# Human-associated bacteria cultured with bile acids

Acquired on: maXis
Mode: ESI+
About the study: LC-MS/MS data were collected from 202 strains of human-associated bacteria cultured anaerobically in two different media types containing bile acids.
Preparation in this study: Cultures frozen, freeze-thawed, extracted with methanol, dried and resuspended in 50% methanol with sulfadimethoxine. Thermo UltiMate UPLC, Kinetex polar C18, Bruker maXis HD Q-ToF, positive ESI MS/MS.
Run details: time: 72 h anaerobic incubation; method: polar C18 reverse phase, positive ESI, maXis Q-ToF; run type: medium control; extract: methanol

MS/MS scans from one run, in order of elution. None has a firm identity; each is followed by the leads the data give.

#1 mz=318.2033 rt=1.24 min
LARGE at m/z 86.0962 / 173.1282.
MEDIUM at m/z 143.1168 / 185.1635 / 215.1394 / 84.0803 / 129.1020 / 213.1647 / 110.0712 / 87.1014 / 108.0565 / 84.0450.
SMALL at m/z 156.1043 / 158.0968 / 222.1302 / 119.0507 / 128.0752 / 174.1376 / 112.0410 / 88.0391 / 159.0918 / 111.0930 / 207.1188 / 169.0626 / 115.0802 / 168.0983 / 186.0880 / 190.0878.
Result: C14H28N3O5+; most likely C14H27N3O5 as [M+H]+. No structure assigned. Estimated probability 0.84.
Fragment ions: 215.1394 C10H19N2O3+; 173.1282 C8H17N2O2+; 158.0968 C11H12N+; 129.1020 C6H13N2O+; 110.0712 C5H8N3+; 108.0565 C5H6N3+; 86.0962 C5H12N+; 84.0803 C5H10N+; 84.0450 C4H6NO+
Ranked candidates for C14H27N3O5 [M+H]+: Val-Leu-Ser, CC(C)CC(NC(=O)C(N)C(C)C)C(=O)NC(CO)C(=O)O, p=0.07; Leu-Ser-Val, CC(C)CC(N)C(=O)NC(CO)C(=O)NC(C(=O)O)C(C)C, p=0.04; Ser-Leu-Val, CC(C)CC(NC(=O)C(N)CO)C(=O)NC(C(=O)O)C(C)C, p=0.04; Val-Ile-Ser, CCC(C)C(NC(=O)C(N)C(C)C)C(=O)NC(CO)C(=O)O, p=0.03; not listed, p=0.82

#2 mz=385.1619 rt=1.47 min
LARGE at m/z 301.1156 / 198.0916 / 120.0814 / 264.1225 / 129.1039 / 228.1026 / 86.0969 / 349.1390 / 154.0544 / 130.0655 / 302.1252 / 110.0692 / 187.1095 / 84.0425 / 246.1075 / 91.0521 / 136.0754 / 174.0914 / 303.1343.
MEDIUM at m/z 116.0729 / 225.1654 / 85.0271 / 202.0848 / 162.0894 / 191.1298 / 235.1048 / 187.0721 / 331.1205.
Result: Ion formula probably C17H25N2O8+. This scan alone may not settle the call. Estimated probability 0.72.
Fragment ions: 349.1390 C17H21N2O6+; 303.1343 C16H19N2O4+; 301.1156 C13H19NO7+•; 264.1225 C14H18NO4+; 228.1026 C14H14NO2+; 198.0916 C13H12NO+; 191.1298 C12H17NO+•; 187.0721 C7H11N2O4+; 174.0914 C11H12NO+; 136.0754 C8H10NO+; 130.0655 C9H8N+; 120.0814 C8H10N+; 86.0969 C5H12N+

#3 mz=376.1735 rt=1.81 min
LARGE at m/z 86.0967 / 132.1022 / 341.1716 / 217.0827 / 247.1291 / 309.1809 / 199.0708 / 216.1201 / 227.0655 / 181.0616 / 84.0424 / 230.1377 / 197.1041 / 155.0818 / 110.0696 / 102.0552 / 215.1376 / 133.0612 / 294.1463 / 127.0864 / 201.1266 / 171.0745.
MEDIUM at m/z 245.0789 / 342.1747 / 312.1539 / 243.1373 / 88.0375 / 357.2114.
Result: C15H26N3O8+; most likely C15H25N3O8 as [M+H]+. No structure assigned. This scan alone may not settle the call. Estimated probability 0.70.
Fragment ions: 312.1539 C14H22N3O5+; 294.1463 C14H20N3O4+; 247.1291 C10H19N2O5+; 245.0789 C12H11N3O3+•; 243.1373 C14H17N3O+•; 230.1377 C11H20NO4+; 227.0655 C9H11N2O5+; 217.0827 C8H13N2O5+; 201.1266 C14H17O+; 199.0708 C8H11N2O4+; 197.1041 C10H15NO3+•; 181.0616 C8H9N2O3+; 155.0818 C7H11N2O2+; 133.0612 C4H9N2O3+; 132.1022 C6H14NO2+; 127.0864 C6H11N2O+; 102.0552 C4H8NO2+; 86.0967 C5H12N+
Ranked candidates for C15H25N3O8 [M+H]+: Glu-Asp-Leu, CC(C)CC(NC(=O)C(CC(=O)O)NC(=O)C(N)CCC(=O)O)C(=O)O, p=0.18; Glu-Asp-Ile, CCC(C)C(NC(=O)C(CC(=O)O)NC(=O)C(N)CCC(=O)O)C(=O)O, p=0.08; Asp-Glu-Leu, CC(C)CC(NC(=O)C(CCC(=O)O)NC(=O)C(N)CC(=O)O)C(=O)O, p=0.07; Asp-Glu-Ile, CCC(C)C(NC(=O)C(CCC(=O)O)NC(=O)C(N)CC(=O)O)C(=O)O, p=0.05; Asp-Ile-Glu, CCC(C)C(NC(=O)C(N)CC(=O)O)C(=O)NC(CCC(=O)O)C(=O)O, p=0.04; not listed, p=0.58

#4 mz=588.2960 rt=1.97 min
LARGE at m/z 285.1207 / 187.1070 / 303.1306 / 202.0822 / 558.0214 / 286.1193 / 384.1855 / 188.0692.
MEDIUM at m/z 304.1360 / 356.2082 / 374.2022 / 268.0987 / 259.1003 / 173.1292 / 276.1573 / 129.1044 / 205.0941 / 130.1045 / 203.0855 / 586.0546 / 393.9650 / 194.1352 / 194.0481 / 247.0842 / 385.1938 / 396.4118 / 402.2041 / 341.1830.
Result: C24H42N7O10+; most likely C24H41N7O10 as [M+H]+. No structure assigned. Class: Carboxylic acids and derivatives. Estimated probability 0.89.
Fragment ions: 385.1938 C13H29N4O9+; 356.2082 C18H30NO6+; 341.1830 C15H25N4O5+; 303.1306 C11H19N4O6+; 286.1193 C15H16N3O3+; 276.1573 C12H18N7O+; 205.0941 C6H13N4O4+; 202.0822 C7H12N3O4+; 188.0692 C9H8N4O+•; 187.1070 C8H15N2O3+; 173.1292 C8H17N2O2+

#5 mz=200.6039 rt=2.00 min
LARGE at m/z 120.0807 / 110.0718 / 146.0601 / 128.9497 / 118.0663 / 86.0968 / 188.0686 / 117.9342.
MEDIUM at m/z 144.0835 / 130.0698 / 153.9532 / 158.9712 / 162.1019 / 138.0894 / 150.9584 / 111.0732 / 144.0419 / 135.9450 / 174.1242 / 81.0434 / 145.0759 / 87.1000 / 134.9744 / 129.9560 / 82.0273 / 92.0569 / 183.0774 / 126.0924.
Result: No annotation.

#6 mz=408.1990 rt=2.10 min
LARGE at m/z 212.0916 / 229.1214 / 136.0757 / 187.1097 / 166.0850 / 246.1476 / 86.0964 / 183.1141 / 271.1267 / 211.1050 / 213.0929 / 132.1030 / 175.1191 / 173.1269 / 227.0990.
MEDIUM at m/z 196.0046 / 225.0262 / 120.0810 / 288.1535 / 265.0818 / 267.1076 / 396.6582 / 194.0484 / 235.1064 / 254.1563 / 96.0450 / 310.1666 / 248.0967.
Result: Neutral losses: C6H10O5 to 246.1476. Low-mass fragments fit 120.0810 C8H10N+, 96.0450 C5H6NO+, 86.0964 C5H12N+. Commonly read as 120.0810 (phenylalanine immonium), 86.0964 (leucine or isoleucine immonium), though other structures fit.

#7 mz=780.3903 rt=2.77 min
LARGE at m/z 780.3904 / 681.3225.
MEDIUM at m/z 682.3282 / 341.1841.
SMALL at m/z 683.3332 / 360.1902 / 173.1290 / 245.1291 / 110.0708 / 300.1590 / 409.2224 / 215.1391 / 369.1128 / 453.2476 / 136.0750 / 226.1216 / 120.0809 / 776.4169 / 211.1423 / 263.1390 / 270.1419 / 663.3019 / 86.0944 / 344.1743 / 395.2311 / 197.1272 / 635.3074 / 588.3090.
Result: C37H55N7NaO10+; most likely C37H55N7O10 as [M+Na]+. No structure assigned. This ion alone may not settle the call. Estimated probability 0.79.
Fragment ions: 780.3904 C37H55N7NaO10+ precursor; 300.1590 C18H22NO3+; 215.1391 C10H19N2O3+; 211.1423 C9H20N2NaO2+; 173.1290 C8H17N2O2+; 136.0750 C8H10NO+; 120.0809 C8H10N+; 110.0708 C5H8N3+

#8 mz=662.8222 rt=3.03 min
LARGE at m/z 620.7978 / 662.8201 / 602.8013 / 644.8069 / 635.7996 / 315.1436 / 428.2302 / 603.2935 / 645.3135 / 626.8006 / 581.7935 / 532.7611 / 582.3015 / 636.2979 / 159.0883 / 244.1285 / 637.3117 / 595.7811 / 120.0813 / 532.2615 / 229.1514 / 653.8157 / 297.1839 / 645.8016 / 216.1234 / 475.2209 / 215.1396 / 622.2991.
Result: Neutral losses: 2 H2O to 626.8006, C2H4O2 to 602.8013. Low-mass fragments fit 120.0813 C8H10N+. Commonly read as 120.0813 (phenylalanine immonium), though other structures fit.

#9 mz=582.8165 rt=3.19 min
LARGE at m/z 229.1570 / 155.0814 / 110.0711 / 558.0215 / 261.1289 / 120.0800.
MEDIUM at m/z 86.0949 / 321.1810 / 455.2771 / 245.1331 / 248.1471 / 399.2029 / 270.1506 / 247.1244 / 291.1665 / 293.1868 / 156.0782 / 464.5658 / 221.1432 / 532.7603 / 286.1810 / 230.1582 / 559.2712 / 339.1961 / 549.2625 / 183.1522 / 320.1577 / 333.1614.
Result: Low-mass fragments fit 120.0800 C8H10N+, 110.0711 C5H8N3+. Commonly read as 120.0800 (phenylalanine immonium), 110.0711 (histidine immonium), though other structures fit.

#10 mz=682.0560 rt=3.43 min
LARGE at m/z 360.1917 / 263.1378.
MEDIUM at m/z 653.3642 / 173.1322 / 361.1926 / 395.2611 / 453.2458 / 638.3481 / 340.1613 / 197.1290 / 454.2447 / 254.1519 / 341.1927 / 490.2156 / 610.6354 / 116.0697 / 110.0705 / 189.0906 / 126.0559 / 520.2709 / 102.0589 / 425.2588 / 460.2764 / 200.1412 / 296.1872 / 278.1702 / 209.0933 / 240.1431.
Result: Low-mass fragments fit 173.1322 C13H17+, 126.0559 C6H8NO2+, 116.0697 C5H10NO2+, 110.0705 C5H8N3+.

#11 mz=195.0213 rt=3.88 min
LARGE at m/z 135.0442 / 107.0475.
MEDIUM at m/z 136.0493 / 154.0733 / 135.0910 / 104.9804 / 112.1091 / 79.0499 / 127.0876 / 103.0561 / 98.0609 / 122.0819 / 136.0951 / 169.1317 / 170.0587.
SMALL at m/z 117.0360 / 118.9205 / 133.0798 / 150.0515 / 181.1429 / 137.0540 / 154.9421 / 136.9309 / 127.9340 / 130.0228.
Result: Not annotated.

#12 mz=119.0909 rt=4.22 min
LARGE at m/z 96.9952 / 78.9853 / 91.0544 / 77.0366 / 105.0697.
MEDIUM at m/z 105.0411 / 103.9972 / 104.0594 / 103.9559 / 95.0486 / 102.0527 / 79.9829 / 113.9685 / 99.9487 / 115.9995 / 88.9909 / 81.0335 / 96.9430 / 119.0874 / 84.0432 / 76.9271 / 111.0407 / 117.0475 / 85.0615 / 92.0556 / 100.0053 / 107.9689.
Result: Unassigned.

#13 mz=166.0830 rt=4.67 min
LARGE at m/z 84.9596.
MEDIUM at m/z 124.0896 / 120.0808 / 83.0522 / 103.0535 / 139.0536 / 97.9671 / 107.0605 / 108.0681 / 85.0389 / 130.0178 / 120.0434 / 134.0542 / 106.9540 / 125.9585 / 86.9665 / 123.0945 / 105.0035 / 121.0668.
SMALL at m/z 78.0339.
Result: Unknown.

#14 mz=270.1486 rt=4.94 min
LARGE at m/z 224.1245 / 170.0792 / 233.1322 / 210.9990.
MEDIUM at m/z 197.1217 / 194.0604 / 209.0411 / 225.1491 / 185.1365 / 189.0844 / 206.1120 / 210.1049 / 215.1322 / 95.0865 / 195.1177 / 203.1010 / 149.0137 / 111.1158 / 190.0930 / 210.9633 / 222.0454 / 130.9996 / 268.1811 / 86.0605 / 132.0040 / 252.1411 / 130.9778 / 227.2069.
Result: Ion formula probably C17H20NO2+. This scan alone may not settle the call. Much of the strong signal is not assigned to this ion.

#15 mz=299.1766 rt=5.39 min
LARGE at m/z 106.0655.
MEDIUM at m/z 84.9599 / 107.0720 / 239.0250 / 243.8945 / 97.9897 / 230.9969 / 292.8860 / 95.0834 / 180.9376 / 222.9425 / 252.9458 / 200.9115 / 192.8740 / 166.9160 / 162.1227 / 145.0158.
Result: Ion formula probably C18H23N2O2+. This scan alone may not settle the call. Estimated probability 0.72.
Fragment ions: 107.0720 C7H9N+•; 106.0655 C7H8N+

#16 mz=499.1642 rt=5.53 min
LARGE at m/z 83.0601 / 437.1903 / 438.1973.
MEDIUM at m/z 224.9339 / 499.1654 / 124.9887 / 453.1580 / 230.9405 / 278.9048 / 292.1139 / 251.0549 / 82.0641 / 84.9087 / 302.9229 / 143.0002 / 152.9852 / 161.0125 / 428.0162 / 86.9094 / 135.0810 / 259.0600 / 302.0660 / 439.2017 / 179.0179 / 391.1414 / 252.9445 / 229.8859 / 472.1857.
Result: Neutral losses: CH2O2 to 453.1580. Low-mass fragments fit 135.0810 C9H11O+, 83.0601 C4H7N2+.

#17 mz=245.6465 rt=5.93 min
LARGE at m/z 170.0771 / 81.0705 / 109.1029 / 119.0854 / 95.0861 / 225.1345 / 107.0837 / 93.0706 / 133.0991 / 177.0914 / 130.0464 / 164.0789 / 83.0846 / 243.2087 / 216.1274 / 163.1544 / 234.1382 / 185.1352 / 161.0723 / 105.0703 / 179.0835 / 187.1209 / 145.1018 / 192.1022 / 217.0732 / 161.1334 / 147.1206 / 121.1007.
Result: Not annotated.

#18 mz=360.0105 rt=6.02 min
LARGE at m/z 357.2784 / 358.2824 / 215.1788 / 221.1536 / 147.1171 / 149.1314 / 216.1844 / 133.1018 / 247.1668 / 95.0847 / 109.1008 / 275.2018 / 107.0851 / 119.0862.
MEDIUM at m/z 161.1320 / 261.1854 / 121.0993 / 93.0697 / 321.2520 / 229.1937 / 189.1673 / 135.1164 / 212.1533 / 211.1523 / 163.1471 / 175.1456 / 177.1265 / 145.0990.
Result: Low-mass fragments fit 147.1171 C11H15+, 135.1164 C10H15+, 133.1018 C10H13+, 119.0862 C9H11+, 109.1008 C8H13+, 107.0851 C8H11+, 95.0847 C7H11+, 93.0697 C7H9+.

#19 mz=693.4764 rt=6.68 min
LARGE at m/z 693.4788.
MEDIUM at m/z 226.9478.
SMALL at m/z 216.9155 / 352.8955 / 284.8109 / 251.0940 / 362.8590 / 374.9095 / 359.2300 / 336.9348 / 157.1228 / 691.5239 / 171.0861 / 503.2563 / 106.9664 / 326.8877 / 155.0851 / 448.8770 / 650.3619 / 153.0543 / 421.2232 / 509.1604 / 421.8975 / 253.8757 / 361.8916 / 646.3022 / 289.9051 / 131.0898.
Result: Low-mass fragments fit 157.1228 C9H17O2+, 155.0851 C12H11+.

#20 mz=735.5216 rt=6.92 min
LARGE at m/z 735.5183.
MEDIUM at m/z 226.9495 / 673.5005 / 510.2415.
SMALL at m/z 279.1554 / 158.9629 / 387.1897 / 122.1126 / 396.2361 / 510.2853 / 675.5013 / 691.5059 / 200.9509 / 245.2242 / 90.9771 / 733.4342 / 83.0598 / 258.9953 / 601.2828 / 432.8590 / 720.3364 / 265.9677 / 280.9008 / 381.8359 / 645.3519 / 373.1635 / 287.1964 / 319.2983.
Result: Neutral losses: C2H4O2 to 675.5013. Low-mass fragments fit 83.0598 C4H7N2+.

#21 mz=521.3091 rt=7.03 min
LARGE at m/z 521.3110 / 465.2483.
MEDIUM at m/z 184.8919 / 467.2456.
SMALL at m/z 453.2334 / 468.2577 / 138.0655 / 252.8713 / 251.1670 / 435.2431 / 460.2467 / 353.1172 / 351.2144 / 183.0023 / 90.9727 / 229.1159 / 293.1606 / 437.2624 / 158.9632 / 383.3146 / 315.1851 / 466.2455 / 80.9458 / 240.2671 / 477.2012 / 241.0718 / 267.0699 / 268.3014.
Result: Neutral losses: C4H8 to 465.2483. Low-mass fragments fit 138.0655 C6H8N3O+.
